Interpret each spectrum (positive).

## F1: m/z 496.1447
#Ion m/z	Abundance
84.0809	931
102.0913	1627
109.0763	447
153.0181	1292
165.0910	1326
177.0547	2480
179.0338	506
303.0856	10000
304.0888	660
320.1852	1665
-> Tentatively Hesperetin 7-O-glucuronide, COc1ccc(C2CC(=O)c3c(O)cc(OC4OC(C(=O)O)C(O)C(O)C4O)cc3O2)cc1O or a related isomer (C22H22O12, [M+NH4]+). Class: Flavonoids. RT = 3.4 min.
Candidates for C22H22O12 [M+NH4]+, with the chance of each: 28% Hesperetin 7-O-glucuronide, COc1ccc(C2CC(=O)c3c(O)cc(OC4OC(C(=O)O)C(O)C(O)C4O)cc3O2)cc1O | 11% Hesperetin 3'-O-glucuronide, COc1ccc(C2CC(=O)c3c(O)cc(O)cc3O2)cc1OC1OC(C(=O)O)C(O)C(O)C1O | 61% none of these
Fragment ions: 303.0856 = C16H15O6+ | 179.0338 = C9H7O4+ | 177.0547 = C10H9O3+ | 165.0910 = C10H13O2+ | 153.0181 = C7H5O4+

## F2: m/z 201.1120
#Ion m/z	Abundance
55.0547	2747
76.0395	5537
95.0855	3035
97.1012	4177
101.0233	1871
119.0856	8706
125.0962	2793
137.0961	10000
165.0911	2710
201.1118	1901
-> C10H17O4+; most likely C10H16O4 as [M+H]+. No structure assigned. RT = 3.5 min.
Candidates, with the chance of each: 7% 2-(cyclohexylmethyl)propanedioic acid, O=C(O)C(CC1CCCCC1)C(=O)O as [M+H]+ | 6% Hydroxysebacic acid, O=C(O)CCCCCCC(O)CC(=O)O as [M+H-H2O]+ | 87% none of these
Fragment ions: 201.1118 = precursor | 165.0911 = C10H13O2+ | 137.0961 = C9H13O+ | 125.0962 = C8H13O+ | 119.0856 = C9H11+ | 101.0233 = C4H5O3+ | 97.1012 = C7H13+ | 95.0855 = C7H11+ | 55.0547 = C4H7+

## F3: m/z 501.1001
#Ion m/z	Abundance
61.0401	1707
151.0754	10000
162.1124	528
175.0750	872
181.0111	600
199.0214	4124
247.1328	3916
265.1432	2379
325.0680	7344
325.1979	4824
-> C22H22NaO12+; most likely C22H22O12 as [M+Na]+. No structure assigned. RT = 3.5 min.
Candidates for C22H22O12 [M+Na]+, with the chance of each: 10% Hesperetin 3'-O-glucuronide, COc1ccc(C2CC(=O)c3c(O)cc(O)cc3O2)cc1OC1OC(C(=O)O)C(O)C(O)C1O | 5% Hesperetin 7-O-glucuronide, COc1ccc(C2CC(=O)c3c(O)cc(OC4OC(C(=O)O)C(O)C(O)C4O)cc3O2)cc1O | 85% none of these
Fragment ions: 325.0680 = C16H14NaO6+ | 247.1328 = C15H19O3+ | 199.0214 = C6H8NaO6+ | 181.0111 = C6H6NaO5+ | 175.0750 = C11H11O2+ | 151.0754 = C9H11O2+

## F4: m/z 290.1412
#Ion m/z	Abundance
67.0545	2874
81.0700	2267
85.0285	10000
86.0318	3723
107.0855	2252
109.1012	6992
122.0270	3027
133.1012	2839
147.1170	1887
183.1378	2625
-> C13H24NO4S+; most likely C13H23NO4S as [M+H]+. No structure assigned. This scan alone may not settle the call. RT = 3.5 min.
Fragment ions: 183.1378 = C11H19O2+ | 147.1170 = C11H15+ | 133.1012 = C10H13+ | 122.0270 = C3H8NO2S+ | 109.1012 = C8H13+ | 107.0855 = C8H11+ | 85.0285 = C4H5O2+ | 81.0700 = C6H9+ | 67.0545 = C5H7+

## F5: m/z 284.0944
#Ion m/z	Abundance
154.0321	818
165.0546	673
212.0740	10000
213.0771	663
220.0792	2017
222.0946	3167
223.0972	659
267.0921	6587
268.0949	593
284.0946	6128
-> Precursor loses CH2O2 + H2O to 220.0792. Candidate ion formulas, none certain: C13H18NO4S+ (score 0.85, explains 89%). Top candidate: [M+H]+ of C13H17NO4S. Under C13H18NO4S+: fragment formulas: 222.0946 C12H16NOS+, 220.0792 C12H14NOS+, 212.0740 C10H14NO2S+, 165.0546 C9H9O3+, 154.0321 C7H8NOS+. RT = 3.6 min

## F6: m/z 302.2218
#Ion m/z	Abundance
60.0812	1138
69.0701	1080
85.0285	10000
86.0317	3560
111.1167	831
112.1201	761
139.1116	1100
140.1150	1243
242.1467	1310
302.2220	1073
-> By mass alone: 139.1116 C9H15O+, 111.1167 C8H15+, 85.0285 C4H5O2+, 69.0701 C5H9+, 60.0812 C3H10N+. Often a marker: 85.0285 (the acylcarnitine marker); isomers are possible. RT = 3.7 min

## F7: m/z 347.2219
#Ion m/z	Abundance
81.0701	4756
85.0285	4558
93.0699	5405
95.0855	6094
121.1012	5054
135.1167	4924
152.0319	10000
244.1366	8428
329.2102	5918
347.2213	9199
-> Tentative composition C21H31O4+. RT = 3.7 min.
Fragment ions: 347.2213 = precursor | 329.2102 = C21H29O3+ | 135.1167 = C10H15+ | 121.1012 = C9H13+ | 95.0855 = C7H11+ | 93.0699 = C7H9+ | 85.0285 = C4H5O2+ | 81.0701 = C6H9+

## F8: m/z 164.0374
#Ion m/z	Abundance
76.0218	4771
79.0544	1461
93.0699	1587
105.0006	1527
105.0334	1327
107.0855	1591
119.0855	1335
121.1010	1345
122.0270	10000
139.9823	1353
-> C5H10NO3S+; most likely C5H9NO3S as [M+H]+. No structure assigned. This scan alone may not settle the call. RT = 3.8 min.
Candidates for C5H9NO3S [M+H]+, with the chance of each: 16% N-acetyl-l-cysteine, CC(=O)NC(CS)C(=O)O | 84% none of these
Fragment ions: 122.0270 = C3H8NO2S+ | 105.0006 = C3H5O2S+ | 76.0218 = C2H6NS+

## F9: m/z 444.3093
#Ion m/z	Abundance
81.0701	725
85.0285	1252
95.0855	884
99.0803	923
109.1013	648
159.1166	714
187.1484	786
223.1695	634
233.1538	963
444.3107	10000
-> By mass alone: 159.1166 C12H15+, 109.1013 C8H13+, 99.0803 C6H11O+, 95.0855 C7H11+, 85.0285 C4H5O2+, 81.0701 C6H9+. Candidate ion formulas, none certain: C27H42NO4+ (score 0.38, explains 90%). RT = 3.9 min

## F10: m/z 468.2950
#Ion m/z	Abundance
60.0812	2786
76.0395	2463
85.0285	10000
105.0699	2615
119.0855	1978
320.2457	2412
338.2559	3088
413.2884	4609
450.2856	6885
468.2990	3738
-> C25H42NO7+; most likely C25H41NO7 as [M+H]+. No structure assigned. RT = 3.9 min.
Fragment ions: 468.2990 = precursor | 450.2856 = C25H40NO6+ | 413.2884 = C23H41O6+ | 119.0855 = C9H11+ | 105.0699 = C8H9+ | 85.0285 = C4H5O2+ | 76.0395 = C2H6NO2+ | 60.0812 = C3H10N+

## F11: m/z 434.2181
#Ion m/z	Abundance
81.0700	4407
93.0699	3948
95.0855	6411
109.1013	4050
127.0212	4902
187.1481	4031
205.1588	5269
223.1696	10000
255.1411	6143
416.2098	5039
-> By mass alone: 109.1013 C8H13+, 95.0855 C7H11+, 93.0699 C7H9+, 81.0700 C6H9+. RT = 4.0 min

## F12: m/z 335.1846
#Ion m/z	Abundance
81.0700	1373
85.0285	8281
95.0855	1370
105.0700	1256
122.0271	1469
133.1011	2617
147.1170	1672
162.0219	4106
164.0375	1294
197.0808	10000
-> C19H27O5+; most likely C19H26O5 as [M+H]+. No structure assigned. RT = 4.0 min.
Candidates for C19H26O5 [M+H]+, with the chance of each: 15% COc1c(O)c(C)c(CC=C(C)CCC=C(C)C=O)c(O)c1OC (in silico) | 85% none of these
Fragment ions: 197.0808 = C10H13O4+ | 147.1170 = C11H15+ | 133.1011 = C10H13+ | 105.0700 = C8H9+ | 95.0855 = C7H11+ | 85.0285 = C4H5O2+ | 81.0700 = C6H9+

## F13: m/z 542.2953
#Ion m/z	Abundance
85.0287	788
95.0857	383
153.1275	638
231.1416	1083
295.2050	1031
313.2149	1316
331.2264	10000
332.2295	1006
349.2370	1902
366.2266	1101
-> C27H44NO10+; most likely C27H40O10 as [M+NH4]+. No structure assigned. RT = 4.1 min.
Candidates for C27H40O10 [M+NH4]+, with the chance of each: 7% CC12CC(=O)C3C(CCC4CC(O)CCC43C)C1CCC2C(=O)COC1OC(C(=O)O)C(O)C(O)C1O | 6% CC12CC(=O)C3C(CCC4CC(OC5OC(C(=O)O)C(O)C(O)C5O)CCC43C)C1CCC2C(=O)CO | 87% none of these
Fragment ions: 366.2266 = C20H32NO5+ | 349.2370 = C21H33O4+ | 331.2264 = C21H31O3+ | 313.2149 = C21H29O2+ | 295.2050 = C21H27O+ | 153.1275 = C10H17O+ | 85.0287 = C4H5O2+

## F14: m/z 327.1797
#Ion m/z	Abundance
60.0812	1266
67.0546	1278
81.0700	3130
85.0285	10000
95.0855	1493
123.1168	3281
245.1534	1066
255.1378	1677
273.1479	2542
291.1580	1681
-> C17H27O6+; most likely C17H26O6 as [M+H]+. No structure assigned. RT = 4.2 min.
Fragment ions: 291.1580 = C17H23O4+ | 273.1479 = C17H21O3+ | 255.1378 = C17H19O2+ | 245.1534 = C16H21O2+ | 123.1168 = C9H15+ | 95.0855 = C7H11+ | 85.0285 = C4H5O2+ | 81.0700 = C6H9+ | 67.0546 = C5H7+

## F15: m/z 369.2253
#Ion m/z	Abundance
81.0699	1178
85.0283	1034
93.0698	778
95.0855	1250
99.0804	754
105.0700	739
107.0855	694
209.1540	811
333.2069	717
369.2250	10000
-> A weak lead: FA 18:1;O4, C18H34O6, [M+Na]+. Another ion of the same compound would help confirm this. RT = 4.3 min.
Fragment ions: 369.2250 = precursor | 209.1540 = C13H21O2+ | 107.0855 = C8H11+ | 105.0700 = C8H9+ | 99.0804 = C6H11O+ | 95.0855 = C7H11+ | 93.0698 = C7H9+ | 85.0283 = C4H5O2+ | 81.0699 = C6H9+

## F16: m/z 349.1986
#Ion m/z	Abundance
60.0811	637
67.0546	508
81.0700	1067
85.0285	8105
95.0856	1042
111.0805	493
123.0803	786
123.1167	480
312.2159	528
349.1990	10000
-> Tentative composition C18H30NaO5+. Another ion of the same compound would help confirm this. RT = 4.3 min.
Fragment ions: 349.1990 = precursor | 123.1167 = C9H15+ | 123.0803 = C8H11O+ | 111.0805 = C7H11O+ | 95.0856 = C7H11+ | 85.0285 = C4H5O2+ | 81.0700 = C6H9+ | 67.0546 = C5H7+

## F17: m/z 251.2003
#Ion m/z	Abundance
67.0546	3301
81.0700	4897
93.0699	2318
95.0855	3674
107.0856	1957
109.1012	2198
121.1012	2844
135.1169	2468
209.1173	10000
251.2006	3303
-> Composition C16H27O2+; not identified further. RT = 4.4 min.
Fragment ions: 251.2006 = precursor | 135.1169 = C10H15+ | 121.1012 = C9H13+ | 109.1012 = C8H13+ | 107.0856 = C8H11+ | 95.0855 = C7H11+ | 93.0699 = C7H9+ | 81.0700 = C6H9+ | 67.0546 = C5H7+

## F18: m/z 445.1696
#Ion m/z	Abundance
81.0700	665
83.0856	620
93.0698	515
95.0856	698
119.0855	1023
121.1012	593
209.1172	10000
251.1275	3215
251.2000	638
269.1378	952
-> C20H29O11+; most likely C20H28O11 as [M+H]+. No structure assigned. RT = 4.5 min.
Candidates for C20H28O11 [M+H]+, with the chance of each: 11% CCCCCc1oc(CCC(=O)OC2OC(C(=O)O)C(O)C(O)C2O)c(C(=O)O)c1C (in silico) | 89% none of these
Fragment ions: 269.1378 = C14H21O5+ | 251.2000 = C16H27O2+ | 251.1275 = C14H19O4+ | 209.1172 = C12H17O3+ | 121.1012 = C9H13+ | 119.0855 = C9H11+ | 95.0856 = C7H11+ | 93.0698 = C7H9+ | 83.0856 = C6H11+ | 81.0700 = C6H9+

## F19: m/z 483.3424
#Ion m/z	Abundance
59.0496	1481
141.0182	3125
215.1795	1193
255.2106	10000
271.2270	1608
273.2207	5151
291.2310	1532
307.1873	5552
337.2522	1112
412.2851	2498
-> Tentative composition C26H47N2O6+. RT = 4.5 min.
Fragment ions: 412.2851 = C26H38NO3+ | 337.2522 = C24H33O+ | 307.1873 = C13H27N2O6+ | 291.2310 = C19H31O2+ | 273.2207 = C19H29O+ | 271.2270 = C16H31O3+ | 255.2106 = C19H27+ | 215.1795 = C16H23+ | 141.0182 = C6H5O4+ | 59.0496 = C3H7O+

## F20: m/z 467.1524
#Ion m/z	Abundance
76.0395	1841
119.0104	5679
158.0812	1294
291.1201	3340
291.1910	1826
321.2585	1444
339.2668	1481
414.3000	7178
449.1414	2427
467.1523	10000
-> C20H28NaO11+; most likely C20H28O11 as [M+Na]+. No structure assigned. This scan alone may not settle the call. RT = 4.5 min.
Candidates for C20H28O11 [M+Na]+, with the chance of each: 19% CC12CCC(C(=O)OC3OC(C(=O)O)C(O)C(O)C3O)C(CCC(=O)O)C1CCC2=O | 81% none of these
Fragment ions: 467.1523 = precursor | 449.1414 = C20H26NaO10+ | 291.1201 = C14H20NaO5+ | 119.0104 = C5H4NaO2+

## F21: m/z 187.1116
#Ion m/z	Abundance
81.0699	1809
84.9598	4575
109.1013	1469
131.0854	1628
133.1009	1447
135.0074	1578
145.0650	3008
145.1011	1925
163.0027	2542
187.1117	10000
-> Tentative composition C13H15O+. RT = 4.6 min

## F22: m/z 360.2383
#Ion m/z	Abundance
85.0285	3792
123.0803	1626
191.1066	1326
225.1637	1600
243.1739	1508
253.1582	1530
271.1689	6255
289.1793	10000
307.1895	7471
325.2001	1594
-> C18H34NO6+; most likely C18H30O6 as [M+NH4]+. No structure assigned. RT = 4.6 min.
Fragment ions: 325.2001 = C18H29O5+ | 307.1895 = C18H27O4+ | 289.1793 = C18H25O3+ | 271.1689 = C18H23O2+ | 243.1739 = C17H23O+ | 225.1637 = C17H21+ | 191.1066 = C12H15O2+ | 123.0803 = C8H11O+ | 85.0285 = C4H5O2+

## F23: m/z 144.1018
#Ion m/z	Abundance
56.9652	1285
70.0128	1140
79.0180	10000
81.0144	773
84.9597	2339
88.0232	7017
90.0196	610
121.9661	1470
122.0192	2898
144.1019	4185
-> Tentative composition C7H14NO2+. Some main peaks are unassigned, so the spectrum may be mixed. RT = 4.7 min

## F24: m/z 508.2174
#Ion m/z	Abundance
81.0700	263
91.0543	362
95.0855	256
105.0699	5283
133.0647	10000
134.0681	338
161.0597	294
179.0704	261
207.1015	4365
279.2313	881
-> C25H34NO10+; most likely C25H30O10 as [M+NH4]+. No structure assigned. Another ion of the same compound would help confirm this. RT = 4.7 min.
Fragment ions: 207.1015 = C12H15O3+ | 133.0647 = C9H9O+ | 105.0699 = C8H9+

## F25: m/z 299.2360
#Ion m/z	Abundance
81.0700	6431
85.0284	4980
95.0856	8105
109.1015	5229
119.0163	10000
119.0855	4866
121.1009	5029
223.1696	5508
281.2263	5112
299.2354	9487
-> Tentative composition C21H31O+. RT = 4.7 min.
Fragment ions: 299.2354 = precursor | 281.2263 = C21H29+ | 121.1009 = C9H13+ | 119.0855 = C9H11+ | 109.1015 = C8H13+ | 95.0856 = C7H11+ | 81.0700 = C6H9+

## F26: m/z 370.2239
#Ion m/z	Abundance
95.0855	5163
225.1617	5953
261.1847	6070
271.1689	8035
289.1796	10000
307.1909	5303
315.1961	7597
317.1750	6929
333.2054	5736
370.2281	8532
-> Tentative composition C19H32NO6+. This scan alone may not settle the call. RT = 4.8 min.
Fragment ions: 317.1750 = C19H25O4+ | 307.1909 = C18H27O4+ | 289.1796 = C18H25O3+ | 271.1689 = C18H23O2+ | 261.1847 = C17H25O2+ | 95.0855 = C7H11+

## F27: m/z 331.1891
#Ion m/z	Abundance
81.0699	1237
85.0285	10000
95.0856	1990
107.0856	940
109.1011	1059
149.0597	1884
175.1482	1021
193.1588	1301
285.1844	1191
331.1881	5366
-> Precursor loses CH2O2 to 285.1844. Candidate ion formulas, none certain: C20H27O4+ (score 0.85, explains 88%). Under C20H27O4+: fragment formulas: 285.1844 C19H25O2+, 193.1588 C13H21O+, 175.1482 C13H19+, 149.0597 C9H9O2+, 109.1011 C8H13+, 107.0856 C8H11+, 95.0856 C7H11+, 85.0285 C4H5O2+, 81.0699 C6H9+. RT = 4.9 min

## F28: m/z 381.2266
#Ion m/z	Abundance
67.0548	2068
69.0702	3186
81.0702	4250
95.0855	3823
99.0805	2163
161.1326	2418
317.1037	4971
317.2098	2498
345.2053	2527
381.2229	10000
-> Precursor loses 2 H2O to 345.2053, CH2O2 + H2O to 317.2098. By mass alone: 161.1326 C12H17+, 99.0805 C6H11O+, 95.0855 C7H11+, 81.0702 C6H9+, 69.0702 C5H9+, 67.0548 C5H7+. RT = 4.9 min

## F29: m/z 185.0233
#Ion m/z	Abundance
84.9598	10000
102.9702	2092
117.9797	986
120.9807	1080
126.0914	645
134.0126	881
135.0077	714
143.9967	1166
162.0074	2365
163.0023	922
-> Probably not a sample metabolite as such: calcium adduct ion, CaC5H9N2O3+. RT = 4.9 min

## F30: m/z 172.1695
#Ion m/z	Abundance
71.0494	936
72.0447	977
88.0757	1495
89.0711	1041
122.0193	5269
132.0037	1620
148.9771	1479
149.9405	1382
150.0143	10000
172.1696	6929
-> Composition C10H22NO+; not identified further. Some main peaks are unassigned, so the spectrum may be mixed. RT = 5.1 min

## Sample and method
Organism or sample type: Homo sapiens
Instrument: Q Exactive
This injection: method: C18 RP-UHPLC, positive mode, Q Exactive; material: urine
Title: IIN - Seed Urine Data
MassIVE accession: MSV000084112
